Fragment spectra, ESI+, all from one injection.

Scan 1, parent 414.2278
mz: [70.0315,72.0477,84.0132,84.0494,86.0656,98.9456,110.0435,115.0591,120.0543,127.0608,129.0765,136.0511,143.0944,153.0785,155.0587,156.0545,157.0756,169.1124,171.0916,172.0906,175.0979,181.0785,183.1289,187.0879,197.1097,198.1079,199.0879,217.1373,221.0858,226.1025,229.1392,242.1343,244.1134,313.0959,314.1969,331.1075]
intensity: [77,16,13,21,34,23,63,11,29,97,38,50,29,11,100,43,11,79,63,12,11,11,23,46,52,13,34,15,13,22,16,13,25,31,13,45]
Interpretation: By mass alone: 171.0916 C11H11N2+, 157.0756 C10H9N2+. RT = 90 s

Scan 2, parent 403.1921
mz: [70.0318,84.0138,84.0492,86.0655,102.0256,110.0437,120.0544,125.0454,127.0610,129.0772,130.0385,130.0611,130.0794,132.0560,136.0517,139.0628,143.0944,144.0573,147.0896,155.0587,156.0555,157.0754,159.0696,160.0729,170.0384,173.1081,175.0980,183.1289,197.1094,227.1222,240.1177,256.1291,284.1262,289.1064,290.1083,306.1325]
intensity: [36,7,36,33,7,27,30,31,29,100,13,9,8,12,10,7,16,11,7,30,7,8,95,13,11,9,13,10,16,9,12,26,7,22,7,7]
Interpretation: By mass alone: 157.0754 C10H9N2+, 156.0555 C9H6N3+. RT = 93 s

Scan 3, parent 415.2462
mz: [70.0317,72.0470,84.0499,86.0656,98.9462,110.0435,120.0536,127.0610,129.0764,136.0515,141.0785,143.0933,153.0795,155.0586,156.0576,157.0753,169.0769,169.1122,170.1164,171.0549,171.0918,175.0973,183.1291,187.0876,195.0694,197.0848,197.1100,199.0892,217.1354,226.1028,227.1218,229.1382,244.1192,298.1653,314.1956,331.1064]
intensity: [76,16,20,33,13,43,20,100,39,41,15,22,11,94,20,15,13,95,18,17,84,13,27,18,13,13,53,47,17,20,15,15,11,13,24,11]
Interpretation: By mass alone: 171.0918 C11H11N2+, 157.0753 C10H9N2+. RT = 96 s

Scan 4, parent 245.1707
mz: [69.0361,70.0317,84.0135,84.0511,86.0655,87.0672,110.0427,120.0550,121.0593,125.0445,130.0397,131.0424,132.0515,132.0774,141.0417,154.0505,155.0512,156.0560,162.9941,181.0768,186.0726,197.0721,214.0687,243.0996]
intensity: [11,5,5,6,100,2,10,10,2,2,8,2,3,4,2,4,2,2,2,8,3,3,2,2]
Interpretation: No annotation. RT = 102 s

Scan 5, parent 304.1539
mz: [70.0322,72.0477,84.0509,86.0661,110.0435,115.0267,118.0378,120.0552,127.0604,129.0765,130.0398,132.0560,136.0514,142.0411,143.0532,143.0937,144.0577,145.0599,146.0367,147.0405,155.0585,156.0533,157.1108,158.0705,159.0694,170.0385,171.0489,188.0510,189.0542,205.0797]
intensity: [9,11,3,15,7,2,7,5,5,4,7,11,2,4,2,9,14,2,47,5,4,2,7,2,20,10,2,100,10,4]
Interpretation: By mass alone: 130.0398 C7H4N3+. RT = 117 s

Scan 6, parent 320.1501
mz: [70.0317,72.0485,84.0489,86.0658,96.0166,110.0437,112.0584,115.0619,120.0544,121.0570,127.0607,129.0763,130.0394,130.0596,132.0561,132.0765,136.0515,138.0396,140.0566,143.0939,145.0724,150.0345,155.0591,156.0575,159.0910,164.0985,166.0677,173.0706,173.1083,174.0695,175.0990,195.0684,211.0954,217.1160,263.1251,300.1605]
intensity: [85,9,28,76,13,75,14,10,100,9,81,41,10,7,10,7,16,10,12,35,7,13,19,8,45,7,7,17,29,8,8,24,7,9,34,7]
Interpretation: By mass alone: 159.0910 C10H11N2+, 130.0394 C7H4N3+. RT = 122 s

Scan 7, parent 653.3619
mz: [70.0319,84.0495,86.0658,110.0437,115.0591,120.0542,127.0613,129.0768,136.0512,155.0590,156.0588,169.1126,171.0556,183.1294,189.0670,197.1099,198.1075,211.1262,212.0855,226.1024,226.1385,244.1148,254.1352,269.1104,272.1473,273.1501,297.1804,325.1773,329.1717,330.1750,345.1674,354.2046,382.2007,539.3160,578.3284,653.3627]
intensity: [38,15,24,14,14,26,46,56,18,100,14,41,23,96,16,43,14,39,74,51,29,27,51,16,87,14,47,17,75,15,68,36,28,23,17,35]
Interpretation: Mass differences fit C2H5NO2 to 578.3284. RT = 157 s

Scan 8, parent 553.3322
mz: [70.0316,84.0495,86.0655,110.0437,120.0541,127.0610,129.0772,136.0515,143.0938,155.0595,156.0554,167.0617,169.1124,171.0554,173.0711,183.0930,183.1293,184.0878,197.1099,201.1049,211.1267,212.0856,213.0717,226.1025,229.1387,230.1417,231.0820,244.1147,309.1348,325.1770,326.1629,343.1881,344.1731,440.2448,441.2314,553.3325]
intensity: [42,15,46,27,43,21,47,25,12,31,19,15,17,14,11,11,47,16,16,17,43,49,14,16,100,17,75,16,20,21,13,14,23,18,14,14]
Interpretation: By mass alone: 156.0554 C9H6N3+. RT = 168 s

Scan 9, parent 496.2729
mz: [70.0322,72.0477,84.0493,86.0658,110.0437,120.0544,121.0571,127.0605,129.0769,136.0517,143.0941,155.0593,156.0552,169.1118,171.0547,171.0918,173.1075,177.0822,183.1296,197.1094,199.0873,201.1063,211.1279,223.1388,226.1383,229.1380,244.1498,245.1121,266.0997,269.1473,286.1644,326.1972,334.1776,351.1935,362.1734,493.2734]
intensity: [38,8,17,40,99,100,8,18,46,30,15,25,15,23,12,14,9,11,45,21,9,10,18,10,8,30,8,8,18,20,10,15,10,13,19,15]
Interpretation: By mass alone: 173.1075 C11H13N2+, 171.0918 C11H11N2+, 156.0552 C9H6N3+. RT = 173 s

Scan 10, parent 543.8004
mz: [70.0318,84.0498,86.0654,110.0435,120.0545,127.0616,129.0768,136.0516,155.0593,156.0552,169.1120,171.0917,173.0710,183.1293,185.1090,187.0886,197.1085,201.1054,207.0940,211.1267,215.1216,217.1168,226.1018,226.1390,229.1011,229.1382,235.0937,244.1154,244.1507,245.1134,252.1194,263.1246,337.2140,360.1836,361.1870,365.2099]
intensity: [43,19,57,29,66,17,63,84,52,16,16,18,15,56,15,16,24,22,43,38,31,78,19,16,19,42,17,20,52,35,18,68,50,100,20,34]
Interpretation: By mass alone: 171.0917 C11H11N2+, 156.0552 C9H6N3+. RT = 179 s

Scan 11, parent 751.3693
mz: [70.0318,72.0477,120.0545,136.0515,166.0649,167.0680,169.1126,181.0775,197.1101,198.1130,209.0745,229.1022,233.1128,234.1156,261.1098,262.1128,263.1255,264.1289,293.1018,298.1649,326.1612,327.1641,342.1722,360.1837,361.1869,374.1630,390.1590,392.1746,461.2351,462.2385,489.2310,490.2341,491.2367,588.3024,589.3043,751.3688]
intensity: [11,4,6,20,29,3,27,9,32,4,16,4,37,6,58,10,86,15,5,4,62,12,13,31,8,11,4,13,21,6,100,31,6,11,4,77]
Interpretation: Best ion formula, uncertain: C38H51N6O10+. This spectrum alone may not be enough to confirm it. Confidence 0.65. RT = 180 s.
Ranked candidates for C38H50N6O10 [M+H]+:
CC(C)C(NC(=O)C1CCCN1C(=O)C(N)Cc1ccc(O)cc1)C(=O)NC(CCC(=O)O)C(=O)N1CCCC1C(=O)NC(Cc1ccccc1)C(=O)O: 0.49
none of these: 0.51
Peak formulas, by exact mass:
751.3688 precursor
588.3024 C29H42N5O8+
489.2310 C19H33N6O9+
461.2351 C18H33N6O8+
392.1746 C26H22N3O+
342.1722 C21H20N5+
263.1255 C11H15N6O2+
261.1098 C11H13N6O2+
233.1128 C9H17N2O5+
166.0649 C12H8N+

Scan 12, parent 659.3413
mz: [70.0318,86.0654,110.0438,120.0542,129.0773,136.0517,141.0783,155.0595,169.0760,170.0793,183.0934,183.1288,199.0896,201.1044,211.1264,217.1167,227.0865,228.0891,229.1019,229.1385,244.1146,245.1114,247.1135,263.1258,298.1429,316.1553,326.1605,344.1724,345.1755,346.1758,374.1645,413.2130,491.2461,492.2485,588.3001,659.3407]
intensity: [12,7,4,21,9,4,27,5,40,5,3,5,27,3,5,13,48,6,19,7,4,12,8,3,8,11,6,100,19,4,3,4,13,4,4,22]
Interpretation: Best ion formula, uncertain: C32H47N6O9+. This spectrum alone may not be enough to confirm it. Confidence 0.70. RT = 180 s.
Ranked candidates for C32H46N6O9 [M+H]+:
CC(N)C(=O)N1CCCC1C(=O)NC(Cc1ccccc1)C(=O)N1CCCC1C(=O)NC(CCC(=O)O)C(=O)NC(C(=O)O)C(C)C (in silico): 0.15
none of these: 0.85
Peak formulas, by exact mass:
659.3407 precursor
491.2461 C19H35N6O9+
413.2130 C17H29N6O6+
344.1724 C17H22N5O3+
298.1429 C18H20NO3+
245.1114 C8H15N5O4+•
244.1146 C6H18N3O7+
169.0760 C11H9N2+

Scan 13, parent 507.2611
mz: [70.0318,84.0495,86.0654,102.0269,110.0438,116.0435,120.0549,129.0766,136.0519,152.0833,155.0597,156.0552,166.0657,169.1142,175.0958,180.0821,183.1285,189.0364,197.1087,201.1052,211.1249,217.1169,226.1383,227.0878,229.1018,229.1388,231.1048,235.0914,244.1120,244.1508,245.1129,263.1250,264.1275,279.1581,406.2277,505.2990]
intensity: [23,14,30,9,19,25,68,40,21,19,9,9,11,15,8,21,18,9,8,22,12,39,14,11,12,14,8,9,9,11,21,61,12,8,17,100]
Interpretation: By mass alone: 156.0552 C9H6N3+. RT = 195 s

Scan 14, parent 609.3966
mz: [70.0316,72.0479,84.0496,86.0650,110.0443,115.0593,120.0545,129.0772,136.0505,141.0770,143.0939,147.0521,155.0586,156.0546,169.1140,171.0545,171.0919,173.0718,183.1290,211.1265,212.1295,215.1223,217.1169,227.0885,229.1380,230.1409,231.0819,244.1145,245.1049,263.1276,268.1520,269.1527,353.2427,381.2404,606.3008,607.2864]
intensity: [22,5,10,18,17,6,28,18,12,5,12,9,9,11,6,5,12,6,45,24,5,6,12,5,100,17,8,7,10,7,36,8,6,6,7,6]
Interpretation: By mass alone: 171.0919 C11H11N2+, 141.0770 C5H9N4O+. RT = 205 s

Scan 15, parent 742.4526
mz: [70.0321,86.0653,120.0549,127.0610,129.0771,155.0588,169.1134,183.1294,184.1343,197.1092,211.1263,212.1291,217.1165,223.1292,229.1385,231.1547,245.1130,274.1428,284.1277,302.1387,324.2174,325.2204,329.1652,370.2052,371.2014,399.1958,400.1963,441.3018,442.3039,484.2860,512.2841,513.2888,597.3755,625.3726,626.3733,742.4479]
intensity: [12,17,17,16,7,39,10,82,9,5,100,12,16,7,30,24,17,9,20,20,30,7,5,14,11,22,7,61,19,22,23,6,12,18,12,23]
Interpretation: Best ion formula, uncertain: C38H60N7O8+. This spectrum alone may not be enough to confirm it. RT = 212 s

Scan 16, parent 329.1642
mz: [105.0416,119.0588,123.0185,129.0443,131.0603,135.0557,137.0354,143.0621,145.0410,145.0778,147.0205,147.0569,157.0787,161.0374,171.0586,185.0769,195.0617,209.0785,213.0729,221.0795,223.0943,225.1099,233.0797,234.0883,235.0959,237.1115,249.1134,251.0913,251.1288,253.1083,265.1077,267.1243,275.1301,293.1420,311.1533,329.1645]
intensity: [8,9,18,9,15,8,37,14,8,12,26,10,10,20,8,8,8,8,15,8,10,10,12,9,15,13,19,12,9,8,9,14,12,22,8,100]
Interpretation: Probably not a sample metabolite as such: calcium adduct ion, CaC16H28NO2Na+. Confidence 0.52. RT = 213 s

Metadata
Organism: Paenibacillus
Instrument: impact HD
Study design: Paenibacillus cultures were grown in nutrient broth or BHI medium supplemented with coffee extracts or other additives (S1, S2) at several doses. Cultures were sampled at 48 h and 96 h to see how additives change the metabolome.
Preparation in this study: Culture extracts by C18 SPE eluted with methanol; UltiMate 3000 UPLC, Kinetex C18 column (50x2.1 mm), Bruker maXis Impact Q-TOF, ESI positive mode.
Sample: material: bacterial culture extract; treatment: coffee extract; medium: Nutrient Broth; time: 48 h
Title: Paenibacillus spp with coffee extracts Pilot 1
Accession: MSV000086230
